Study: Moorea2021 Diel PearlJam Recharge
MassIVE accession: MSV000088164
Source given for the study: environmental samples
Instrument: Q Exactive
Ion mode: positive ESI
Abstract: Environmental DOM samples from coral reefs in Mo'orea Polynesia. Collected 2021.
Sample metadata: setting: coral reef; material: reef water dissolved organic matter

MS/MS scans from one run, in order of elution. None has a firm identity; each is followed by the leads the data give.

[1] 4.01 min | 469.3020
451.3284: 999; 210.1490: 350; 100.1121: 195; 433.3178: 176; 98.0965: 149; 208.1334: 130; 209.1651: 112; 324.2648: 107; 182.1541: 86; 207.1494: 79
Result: Low-mass fragments fit 100.1121 C6H14N+, 98.0965 C6H12N+. No formula scored well. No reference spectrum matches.

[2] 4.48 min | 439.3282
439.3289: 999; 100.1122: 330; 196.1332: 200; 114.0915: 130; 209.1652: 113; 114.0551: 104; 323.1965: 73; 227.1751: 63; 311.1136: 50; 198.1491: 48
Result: Best ion formula, uncertain: C23H43N4O4+. (p = 0.58).
Peak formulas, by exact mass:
  439.3289 = precursor
  323.1965 = C17H27N2O4+ (C6H16N2 lost)
  227.1751 = C12H23N2O2+
  209.1652 = C12H21N2O+
  198.1491 = C11H20NO2+
  196.1332 = C11H18NO2+
  114.0915 = C6H12NO+
  114.0551 = C5H8NO2+
  100.1122 = C6H14N+

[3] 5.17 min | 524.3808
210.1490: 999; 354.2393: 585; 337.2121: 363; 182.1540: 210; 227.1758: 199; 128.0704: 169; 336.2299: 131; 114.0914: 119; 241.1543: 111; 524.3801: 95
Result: Best ion formula, uncertain: C27H50N5O5+. Likely class: Carboxylic acids and derivatives. (p = 0.71).
Peak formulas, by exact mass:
  524.3801 = precursor
  354.2393 = C18H32N3O4+ (C9H18N2O lost)
  337.2121 = C18H29N2O4+ (C9H21N3O lost)
  336.2299 = C20H32O4+•
  241.1543 = C12H21N2O3+
  227.1758 = C12H23N2O2+
  210.1490 = C12H20NO2+
  182.1540 = C11H20NO+
  128.0704 = C6H10NO2+
  114.0914 = C6H12NO+

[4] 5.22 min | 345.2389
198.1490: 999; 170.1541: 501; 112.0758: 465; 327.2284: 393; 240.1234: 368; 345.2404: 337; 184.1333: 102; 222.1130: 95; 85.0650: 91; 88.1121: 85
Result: Best ion formula, uncertain: C17H33N2O5+. (p = 0.53).
Peak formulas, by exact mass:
  345.2404 = precursor
  327.2284 = C17H31N2O4+ (H2O lost)
  198.1490 = C11H20NO2+ (C6H13NO3 lost)
  184.1333 = C10H18NO2+ (C7H15NO3 lost)
  170.1541 = C10H20NO+ (C7H13NO4 lost)
  112.0758 = C6H10NO+
  88.1121 = C5H14N+
  85.0650 = C5H9O+

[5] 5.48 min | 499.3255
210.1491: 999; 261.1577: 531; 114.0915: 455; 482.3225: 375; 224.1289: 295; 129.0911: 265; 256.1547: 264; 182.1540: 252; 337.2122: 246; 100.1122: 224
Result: Low-mass fragments fit 129.0911 C7H13O2+, 114.0915 C6H12NO+, 100.1122 C6H14N+. No formula scored well. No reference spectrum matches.

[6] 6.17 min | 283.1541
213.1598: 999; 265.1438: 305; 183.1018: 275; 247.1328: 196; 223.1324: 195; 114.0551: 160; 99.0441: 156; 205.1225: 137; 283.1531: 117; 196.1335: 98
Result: Composition C15H23O5+; not identified further. (p = 0.98).
Candidates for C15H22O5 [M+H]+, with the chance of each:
  artemisinin, CC1CCC2C(C)C(=O)OC3OC4(C)CCC1C32OO4 (0.32)
  Spirotenuipesine B, CC1(O)CCC2(C3OC4CC(CO)(O3)C2(C)C4)C2OC21 (0.04)
  not listed (0.64)
Peak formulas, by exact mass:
  283.1531 = precursor
  265.1438 = C15H21O4+ (H2O lost)
  247.1328 = C15H19O3+ (2 H2O lost)
  223.1324 = C13H19O3+ (C2H4O2 lost)
  205.1225 = C13H17O2+ (C2H6O3 lost)
  183.1018 = C10H15O3+ (C5H8O2 lost)
  99.0441 = C5H7O2+ (C10H16O3 lost)

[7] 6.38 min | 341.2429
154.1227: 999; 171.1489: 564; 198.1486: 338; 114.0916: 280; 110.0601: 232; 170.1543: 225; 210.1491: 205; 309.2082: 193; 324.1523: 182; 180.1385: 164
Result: C18H33N2O4+; most likely C18H32N2O4 as [M+H]+. No structure assigned. A better scan would help confirm this. (p = 0.75).
Peak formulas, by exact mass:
  210.1491 = C12H20NO2+ (C6H13NO2 lost)
  198.1486 = C11H20NO2+ (C7H13NO2 lost)
  180.1385 = C11H18NO+ (C7H15NO3 lost)
  171.1489 = C9H19N2O+ (C9H14O3 lost)
  170.1543 = C10H20NO+ (C8H13NO3 lost)
  154.1227 = C9H16NO+ (C9H17NO3 lost)
  114.0916 = C6H12NO+
  110.0601 = C6H8NO+

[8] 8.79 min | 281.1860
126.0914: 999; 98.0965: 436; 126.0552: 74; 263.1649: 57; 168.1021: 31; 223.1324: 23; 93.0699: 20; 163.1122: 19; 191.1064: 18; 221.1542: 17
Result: Best ion formula, uncertain: C15H25N2O3+. (p = 0.80).
Peak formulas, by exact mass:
  126.0914 = C7H12NO+ (C8H13NO2 lost)
  126.0552 = C6H8NO2+ (C9H17NO lost)
  98.0965 = C6H12N+ (C9H13NO3 lost)

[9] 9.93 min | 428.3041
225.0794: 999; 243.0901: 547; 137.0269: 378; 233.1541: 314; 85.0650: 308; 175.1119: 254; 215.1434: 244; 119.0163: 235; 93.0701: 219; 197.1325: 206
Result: Low-mass fragments fit 93.0701 C7H9+, 85.0650 C5H9O+. No formula scored well. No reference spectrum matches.

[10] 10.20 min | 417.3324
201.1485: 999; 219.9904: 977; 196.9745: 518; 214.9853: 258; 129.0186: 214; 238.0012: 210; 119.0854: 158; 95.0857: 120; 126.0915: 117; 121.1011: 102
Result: Low-mass fragments fit 129.0186 C5H5O4+, 126.0915 C7H12NO+, 121.1011 C9H13+, 119.0854 C9H11+, 95.0857 C7H11+. No formula scored well. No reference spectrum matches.

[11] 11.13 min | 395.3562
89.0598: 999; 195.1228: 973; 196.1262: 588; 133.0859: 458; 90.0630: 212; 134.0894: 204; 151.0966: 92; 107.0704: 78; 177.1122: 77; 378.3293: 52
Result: C21H48NO5+; most likely C21H44O5 as [M+NH4]+. No structure assigned. Likely class: Organooxygen compounds. What was isolated is the M+1 isotope of that ion. (p = 0.91)

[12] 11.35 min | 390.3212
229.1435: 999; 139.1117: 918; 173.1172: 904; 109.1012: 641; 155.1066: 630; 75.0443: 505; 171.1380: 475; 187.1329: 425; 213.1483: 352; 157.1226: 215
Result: Best ion formula, uncertain: C21H44NO5+. (p = 0.67).
Peak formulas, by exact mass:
  213.1483 = C12H21O3+ (C9H23NO2 lost)
  187.1329 = C10H19O3+
  173.1172 = C9H17O3+
  171.1380 = C10H19O2+
  157.1226 = C9H17O2+
  155.1066 = C9H15O2+
  139.1117 = C9H15O+
  109.1012 = C8H13+
  75.0443 = C3H7O2+

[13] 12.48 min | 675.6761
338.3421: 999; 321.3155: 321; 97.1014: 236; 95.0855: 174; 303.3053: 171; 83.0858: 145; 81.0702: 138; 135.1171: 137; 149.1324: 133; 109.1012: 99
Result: Best ion formula, uncertain: C44H87N2O2+. (p = 0.58).
Peak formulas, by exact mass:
  338.3421 = C22H44NO+
  321.3155 = C22H41O+
  303.3053 = C22H39+
  149.1324 = C11H17+
  135.1171 = C10H15+
  109.1012 = C8H13+
  97.1014 = C7H13+
  95.0855 = C7H11+
  83.0858 = C6H11+
  81.0702 = C6H9+

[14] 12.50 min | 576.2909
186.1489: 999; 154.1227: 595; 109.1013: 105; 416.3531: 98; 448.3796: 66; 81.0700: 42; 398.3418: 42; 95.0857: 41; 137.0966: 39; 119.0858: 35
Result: Low-mass fragments fit 154.1227 C9H16NO+, 109.1013 C8H13+. No formula scored well. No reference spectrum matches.
